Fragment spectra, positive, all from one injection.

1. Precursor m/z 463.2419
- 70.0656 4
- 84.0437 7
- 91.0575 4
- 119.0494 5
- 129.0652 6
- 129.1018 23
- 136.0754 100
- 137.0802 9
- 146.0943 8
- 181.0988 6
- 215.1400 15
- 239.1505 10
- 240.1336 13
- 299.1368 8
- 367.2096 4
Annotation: Low-mass fragments fit 129.0652 C5H9N2O2+, 84.0437 C4H6NO+. No confident formula. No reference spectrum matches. Eluted at 1.9 min.

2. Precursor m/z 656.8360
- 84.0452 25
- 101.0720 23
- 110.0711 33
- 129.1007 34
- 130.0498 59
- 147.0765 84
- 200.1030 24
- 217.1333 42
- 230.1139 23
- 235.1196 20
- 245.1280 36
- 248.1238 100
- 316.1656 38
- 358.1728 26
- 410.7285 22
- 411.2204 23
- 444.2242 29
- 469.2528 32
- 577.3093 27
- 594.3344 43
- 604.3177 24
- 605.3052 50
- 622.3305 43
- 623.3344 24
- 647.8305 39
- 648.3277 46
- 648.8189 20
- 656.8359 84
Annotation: Low-mass fragments fit 147.0765 C5H11N2O3+, 130.0498 C5H8NO3+, 110.0711 C5H8N3+, 84.0452 C4H6NO+. Possible markers: 110.0711 (histidine immonium), 84.0452 (glutamate or glutamine fragment). No confident formula. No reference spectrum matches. Eluted at 3.1 min.

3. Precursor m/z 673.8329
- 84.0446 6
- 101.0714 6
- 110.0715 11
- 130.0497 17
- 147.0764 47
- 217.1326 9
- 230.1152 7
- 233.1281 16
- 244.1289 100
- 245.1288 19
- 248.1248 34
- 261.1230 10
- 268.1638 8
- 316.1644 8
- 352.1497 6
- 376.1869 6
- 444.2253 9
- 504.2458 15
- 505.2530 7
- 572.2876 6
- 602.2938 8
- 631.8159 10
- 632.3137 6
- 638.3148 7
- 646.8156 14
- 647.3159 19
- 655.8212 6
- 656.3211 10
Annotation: Low-mass fragments fit 147.0764 C5H11N2O3+, 130.0497 C5H8NO3+, 101.0714 C4H9N2O+, 84.0446 C4H6NO+. No confident formula. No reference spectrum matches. Eluted at 3.2 min.

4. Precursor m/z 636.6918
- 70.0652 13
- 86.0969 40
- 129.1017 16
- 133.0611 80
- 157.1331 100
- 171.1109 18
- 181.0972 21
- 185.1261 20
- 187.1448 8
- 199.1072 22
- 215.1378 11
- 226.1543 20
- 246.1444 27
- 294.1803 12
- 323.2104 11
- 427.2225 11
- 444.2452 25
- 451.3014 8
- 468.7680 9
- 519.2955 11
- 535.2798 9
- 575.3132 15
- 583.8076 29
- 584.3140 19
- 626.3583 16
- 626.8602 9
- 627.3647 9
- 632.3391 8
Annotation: Low-mass fragments fit 86.0969 C5H12N+, 70.0652 C4H8N+. Possible markers: 86.0969 (leucine or isoleucine immonium). No confident formula. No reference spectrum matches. Eluted at 3.3 min.

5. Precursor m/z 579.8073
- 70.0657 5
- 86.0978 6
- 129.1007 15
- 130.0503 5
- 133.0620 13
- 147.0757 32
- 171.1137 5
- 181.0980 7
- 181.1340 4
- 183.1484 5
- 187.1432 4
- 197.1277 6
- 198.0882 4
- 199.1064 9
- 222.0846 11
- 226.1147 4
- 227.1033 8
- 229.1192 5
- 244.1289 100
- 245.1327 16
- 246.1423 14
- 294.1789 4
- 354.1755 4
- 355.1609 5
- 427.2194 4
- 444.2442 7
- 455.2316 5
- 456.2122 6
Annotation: Low-mass fragments fit 147.0757 C5H11N2O3+, 70.0657 C4H8N+. No confident formula. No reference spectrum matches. Eluted at 3.5 min.

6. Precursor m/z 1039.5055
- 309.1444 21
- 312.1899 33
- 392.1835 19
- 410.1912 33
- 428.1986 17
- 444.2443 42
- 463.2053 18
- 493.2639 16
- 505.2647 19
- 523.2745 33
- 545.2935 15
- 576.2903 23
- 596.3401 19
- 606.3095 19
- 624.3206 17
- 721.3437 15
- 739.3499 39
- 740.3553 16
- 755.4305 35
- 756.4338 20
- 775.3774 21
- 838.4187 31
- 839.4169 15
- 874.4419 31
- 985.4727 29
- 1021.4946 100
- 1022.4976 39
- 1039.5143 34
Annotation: Precursor loses H2O to 1021.4946, 3 H2O to 985.4727. No confident formula. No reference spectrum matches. Eluted at 3.8 min.

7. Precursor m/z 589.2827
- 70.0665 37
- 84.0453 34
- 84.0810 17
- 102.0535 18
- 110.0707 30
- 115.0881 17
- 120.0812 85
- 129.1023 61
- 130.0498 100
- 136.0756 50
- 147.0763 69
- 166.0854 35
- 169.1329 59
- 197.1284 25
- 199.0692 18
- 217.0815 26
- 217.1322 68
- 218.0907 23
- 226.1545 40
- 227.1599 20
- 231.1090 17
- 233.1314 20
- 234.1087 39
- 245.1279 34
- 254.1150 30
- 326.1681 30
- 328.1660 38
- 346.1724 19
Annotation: Low-mass fragments fit 147.0763 C5H11N2O3+, 130.0498 C5H8NO3+, 120.0812 C8H10N+, 110.0707 C5H8N3+, 84.0810 C5H10N+, 84.0453 C4H6NO+. Possible markers: 120.0812 (phenylalanine immonium), 110.0707 (histidine immonium), 84.0810 (lysine or pipecolate immonium). No confident formula. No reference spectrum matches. Eluted at 4.0 min.

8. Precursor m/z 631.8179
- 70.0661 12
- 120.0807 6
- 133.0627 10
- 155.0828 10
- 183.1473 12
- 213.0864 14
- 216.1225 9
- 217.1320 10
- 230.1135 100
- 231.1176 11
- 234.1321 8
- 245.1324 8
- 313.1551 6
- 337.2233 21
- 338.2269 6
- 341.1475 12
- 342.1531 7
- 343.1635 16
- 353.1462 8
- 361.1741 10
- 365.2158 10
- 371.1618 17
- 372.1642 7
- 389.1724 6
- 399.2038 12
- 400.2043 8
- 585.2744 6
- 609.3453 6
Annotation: Low-mass fragments fit 120.0807 C8H10N+, 70.0661 C4H8N+. No confident formula. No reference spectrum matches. Eluted at 4.2 min.

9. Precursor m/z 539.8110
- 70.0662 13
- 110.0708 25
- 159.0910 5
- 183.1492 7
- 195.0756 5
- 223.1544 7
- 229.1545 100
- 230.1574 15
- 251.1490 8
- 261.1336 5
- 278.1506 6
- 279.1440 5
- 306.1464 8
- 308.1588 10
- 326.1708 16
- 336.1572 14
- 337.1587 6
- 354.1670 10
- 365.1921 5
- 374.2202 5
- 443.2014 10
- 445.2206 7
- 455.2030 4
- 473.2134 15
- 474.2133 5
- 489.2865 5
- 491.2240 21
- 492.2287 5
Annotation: Low-mass fragments fit 159.0910 C10H11N2+, 110.0708 C5H8N3+. Possible markers: 110.0708 (histidine immonium). No confident formula. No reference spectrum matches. Eluted at 4.6 min.

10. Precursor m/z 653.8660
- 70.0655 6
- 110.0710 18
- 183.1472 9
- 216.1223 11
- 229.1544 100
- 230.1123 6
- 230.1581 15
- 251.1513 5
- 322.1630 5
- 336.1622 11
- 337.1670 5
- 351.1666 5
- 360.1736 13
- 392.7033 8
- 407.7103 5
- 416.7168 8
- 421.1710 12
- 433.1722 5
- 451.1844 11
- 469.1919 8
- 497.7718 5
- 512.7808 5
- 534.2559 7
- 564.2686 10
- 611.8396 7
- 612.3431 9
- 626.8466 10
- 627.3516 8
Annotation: Low-mass fragments fit 110.0710 C5H8N3+, 70.0655 C4H8N+. Possible markers: 110.0710 (histidine immonium). No confident formula. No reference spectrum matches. Eluted at 4.6 min.

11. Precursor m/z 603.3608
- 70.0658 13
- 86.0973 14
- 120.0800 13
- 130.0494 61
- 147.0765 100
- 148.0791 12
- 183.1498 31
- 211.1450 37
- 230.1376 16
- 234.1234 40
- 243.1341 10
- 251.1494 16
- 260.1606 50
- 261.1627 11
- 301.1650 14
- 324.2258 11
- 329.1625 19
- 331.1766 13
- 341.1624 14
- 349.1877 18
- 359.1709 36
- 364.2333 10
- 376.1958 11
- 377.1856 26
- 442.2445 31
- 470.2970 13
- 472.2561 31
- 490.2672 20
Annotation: Low-mass fragments fit 147.0765 C5H11N2O3+, 130.0494 C5H8NO3+, 120.0800 C8H10N+, 86.0973 C5H12N+, 70.0658 C4H8N+. No confident formula. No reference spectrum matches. Eluted at 4.7 min.

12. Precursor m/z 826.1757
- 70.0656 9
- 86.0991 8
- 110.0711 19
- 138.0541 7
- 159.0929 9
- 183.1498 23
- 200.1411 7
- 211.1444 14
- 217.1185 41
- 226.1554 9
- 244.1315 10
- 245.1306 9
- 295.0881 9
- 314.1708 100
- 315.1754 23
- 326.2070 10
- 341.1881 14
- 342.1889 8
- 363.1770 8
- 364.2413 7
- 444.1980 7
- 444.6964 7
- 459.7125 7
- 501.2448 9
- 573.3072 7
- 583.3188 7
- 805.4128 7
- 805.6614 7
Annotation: Low-mass fragments fit 110.0711 C5H8N3+, 70.0656 C4H8N+. Possible markers: 110.0711 (histidine immonium). No confident formula. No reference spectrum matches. Eluted at 4.8 min.

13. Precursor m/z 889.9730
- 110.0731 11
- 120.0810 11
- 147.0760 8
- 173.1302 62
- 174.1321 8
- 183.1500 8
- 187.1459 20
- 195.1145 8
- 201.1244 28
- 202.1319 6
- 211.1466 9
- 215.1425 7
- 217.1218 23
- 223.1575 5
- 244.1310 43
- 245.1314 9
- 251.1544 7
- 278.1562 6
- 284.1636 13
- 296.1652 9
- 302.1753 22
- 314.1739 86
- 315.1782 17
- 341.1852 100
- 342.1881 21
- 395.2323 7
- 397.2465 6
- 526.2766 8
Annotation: Low-mass fragments fit 147.0760 C5H11N2O3+, 120.0810 C8H10N+. No confident formula. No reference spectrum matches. Eluted at 5.0 min.

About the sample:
Source given for the study: food metagenome
Instrument: maXis
Method: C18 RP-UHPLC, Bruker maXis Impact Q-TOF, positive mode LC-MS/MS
Extract: ethanol
Material: food and beverage
Title: Global Foodomics dataset 3500
Tags: food
MassIVE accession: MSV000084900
